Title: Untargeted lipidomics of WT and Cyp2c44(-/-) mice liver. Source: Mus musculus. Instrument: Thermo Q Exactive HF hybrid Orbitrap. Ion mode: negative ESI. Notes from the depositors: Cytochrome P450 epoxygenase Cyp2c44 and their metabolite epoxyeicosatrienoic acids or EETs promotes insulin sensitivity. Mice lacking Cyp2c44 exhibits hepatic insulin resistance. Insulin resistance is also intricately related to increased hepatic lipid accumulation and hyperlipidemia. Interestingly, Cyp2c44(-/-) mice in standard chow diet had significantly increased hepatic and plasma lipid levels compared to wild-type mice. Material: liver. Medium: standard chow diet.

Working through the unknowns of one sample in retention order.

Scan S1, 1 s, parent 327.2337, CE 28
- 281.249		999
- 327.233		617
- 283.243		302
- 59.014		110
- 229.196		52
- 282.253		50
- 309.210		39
Ion formula C22H31O2-; adduct and structure open.

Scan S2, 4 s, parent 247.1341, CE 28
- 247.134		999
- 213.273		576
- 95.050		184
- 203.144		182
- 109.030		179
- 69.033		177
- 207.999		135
Ion formula probably C15H19O3-. The spectrum may be mixed.

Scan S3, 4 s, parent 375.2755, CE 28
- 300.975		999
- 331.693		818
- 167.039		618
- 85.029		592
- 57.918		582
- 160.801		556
Ion formula probably C20H39O6-. Much of the strong signal is not assigned to this ion.

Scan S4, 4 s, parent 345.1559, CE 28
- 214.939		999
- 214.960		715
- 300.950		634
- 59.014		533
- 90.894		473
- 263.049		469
Ion formula probably C16H25O8-. A better scan would help confirm this. Much of the strong signal is not assigned to this ion. The spectrum may be mixed.

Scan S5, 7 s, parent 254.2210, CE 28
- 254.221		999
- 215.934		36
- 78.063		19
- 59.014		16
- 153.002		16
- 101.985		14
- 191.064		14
Ion formula probably C16H29O2-. The selected precursor is its M+1 isotope peak.

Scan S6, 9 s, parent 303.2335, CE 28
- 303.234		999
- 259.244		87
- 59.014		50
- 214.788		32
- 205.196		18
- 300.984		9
Likely formula C20H32O2 ([M-H]-, ion C20H31O2-). Likely class: Fatty Acyls.
Peak formulas, by exact mass: 303.234 C20H31O2- precursor; 259.244 C19H31- (loss of CO2); 205.196 C15H25- (loss of C5H6O2); 59.014 C2H3O2-

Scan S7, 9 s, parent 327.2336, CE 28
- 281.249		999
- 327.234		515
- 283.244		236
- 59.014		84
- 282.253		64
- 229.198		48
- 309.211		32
Ion formula C22H31O2-; adduct and structure open. Much of the strong signal is not assigned to this ion. The spectrum may be mixed.

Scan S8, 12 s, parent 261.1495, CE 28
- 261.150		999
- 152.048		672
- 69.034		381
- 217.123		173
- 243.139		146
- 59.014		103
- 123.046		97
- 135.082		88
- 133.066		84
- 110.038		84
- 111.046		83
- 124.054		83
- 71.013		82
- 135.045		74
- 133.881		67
Ion formula probably C16H21O3-.
Peak formulas, by exact mass: 261.150 C16H21O3- precursor; 243.139 C16H19O2- (loss of H2O); 217.123 C14H17O2- (loss of C2H4O); 152.048 C8H8O3-•; 135.082 C9H11O- (loss of C7H10O2); 135.045 C8H7O2- (loss of C8H14O); 133.066 C9H9O- (loss of C7H12O2); 124.054 C7H8O2-•; 123.046 C7H7O2- (loss of C9H14O); 111.046 C6H7O2- (loss of C10H14O); 110.038 C6H6O2-•; 69.034 C4H5O- (loss of C12H16O2); 59.014 C2H3O2-

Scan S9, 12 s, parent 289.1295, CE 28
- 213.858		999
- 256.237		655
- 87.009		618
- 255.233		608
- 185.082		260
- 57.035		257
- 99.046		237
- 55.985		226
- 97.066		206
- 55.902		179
Ion formula probably C13H21O7-. A better scan would help confirm this. Much of the strong signal is not assigned to this ion.

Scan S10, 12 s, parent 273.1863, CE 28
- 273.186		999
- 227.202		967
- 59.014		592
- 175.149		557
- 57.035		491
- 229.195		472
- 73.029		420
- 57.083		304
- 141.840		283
Ion formula probably C18H25O2-. A better scan would help confirm this. The spectrum may be mixed.
Peak formulas, by exact mass: 273.186 C18H25O2- precursor; 175.149 C13H19- (loss of C5H6O2); 73.029 C3H5O2-; 59.014 C2H3O2-; 57.035 C3H5O-

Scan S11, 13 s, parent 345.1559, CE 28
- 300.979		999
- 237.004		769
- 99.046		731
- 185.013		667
Ion formula probably C16H25O8-. Much of the strong signal is not assigned to this ion. The spectrum may be mixed.

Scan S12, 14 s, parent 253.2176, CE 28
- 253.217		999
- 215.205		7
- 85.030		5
Ion formula probably C16H29O2-. A better scan would help confirm this.

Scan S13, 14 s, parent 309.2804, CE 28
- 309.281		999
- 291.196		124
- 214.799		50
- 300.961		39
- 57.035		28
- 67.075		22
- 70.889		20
Ion formula probably C20H37O2-. The spectrum may be mixed.

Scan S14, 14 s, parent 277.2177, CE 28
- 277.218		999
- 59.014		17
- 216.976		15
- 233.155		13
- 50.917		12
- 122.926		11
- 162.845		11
Likely formula C18H30O2 ([M-H]-, ion C18H29O2-).

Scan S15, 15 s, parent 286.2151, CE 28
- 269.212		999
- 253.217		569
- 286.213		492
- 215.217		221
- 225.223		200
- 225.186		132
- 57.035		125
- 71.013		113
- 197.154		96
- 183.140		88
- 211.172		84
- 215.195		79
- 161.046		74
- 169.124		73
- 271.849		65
Reads as magnesium adduct ion (MgC18H30O-).

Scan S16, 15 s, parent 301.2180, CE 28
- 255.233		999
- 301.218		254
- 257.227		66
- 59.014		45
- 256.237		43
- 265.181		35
Ion formula C20H29O2-; adduct and structure open. Much of the strong signal is not assigned to this ion. The spectrum may be mixed.

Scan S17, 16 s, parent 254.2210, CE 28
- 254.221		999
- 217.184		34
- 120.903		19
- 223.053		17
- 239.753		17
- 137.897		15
Ion formula probably C16H29O2-. The selected precursor is its M+1 isotope peak.

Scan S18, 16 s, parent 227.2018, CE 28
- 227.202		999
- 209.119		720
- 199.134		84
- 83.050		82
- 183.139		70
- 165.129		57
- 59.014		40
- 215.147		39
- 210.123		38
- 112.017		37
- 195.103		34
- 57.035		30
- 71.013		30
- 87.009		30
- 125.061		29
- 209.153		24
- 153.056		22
Likely formula C14H28O2 ([M-H]-, ion C14H27O2-). The spectrum may be mixed.

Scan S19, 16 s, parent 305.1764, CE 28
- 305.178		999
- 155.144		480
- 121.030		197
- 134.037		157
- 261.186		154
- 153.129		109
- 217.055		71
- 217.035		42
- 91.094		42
Likely Decyl hydrogen phthalate, CCCCCCCCCCOC(=O)c1ccccc1C(=O)O or a close isomer (C18H26O4, [M-H]-). Likely class: Benzene and substituted derivatives.
Ranked candidates for C18H26O4 [M-H]-: Monoisodecyl phthalate, CC(C)CCCCCCCOC(=O)c1ccccc1C(=O)O 0.07; Decyl hydrogen phthalate, CCCCCCCCCCOC(=O)c1ccccc1C(=O)O 0.07; other 0.86
Peak formulas, by exact mass: 305.178 C18H25O4- precursor; 261.186 C17H25O2- (loss of CO2); 155.144 C10H19O- (loss of C8H6O3); 153.129 C10H17O- (loss of C8H8O3); 134.037 C8H6O2-•; 121.030 C7H5O2- (loss of C11H20O2)

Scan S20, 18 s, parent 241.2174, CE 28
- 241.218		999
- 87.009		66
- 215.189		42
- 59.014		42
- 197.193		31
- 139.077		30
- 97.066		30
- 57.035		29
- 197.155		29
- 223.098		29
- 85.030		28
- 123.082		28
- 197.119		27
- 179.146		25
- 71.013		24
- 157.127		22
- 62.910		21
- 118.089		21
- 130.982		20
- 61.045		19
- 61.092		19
Ion formula C15H29O2-; adduct and structure open. The spectrum may be mixed.

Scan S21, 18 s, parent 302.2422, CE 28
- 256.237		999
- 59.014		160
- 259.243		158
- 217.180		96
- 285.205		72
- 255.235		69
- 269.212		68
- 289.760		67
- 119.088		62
Ion formula C17H33O4-; adduct and structure open. The selected precursor is its M+1 isotope peak.

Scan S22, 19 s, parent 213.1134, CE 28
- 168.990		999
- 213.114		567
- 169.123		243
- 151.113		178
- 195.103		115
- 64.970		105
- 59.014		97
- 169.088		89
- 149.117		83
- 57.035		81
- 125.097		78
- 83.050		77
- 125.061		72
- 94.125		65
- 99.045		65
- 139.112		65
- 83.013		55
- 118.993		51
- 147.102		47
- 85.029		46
Ion formula C11H17O4-; adduct and structure open. The spectrum may be mixed.
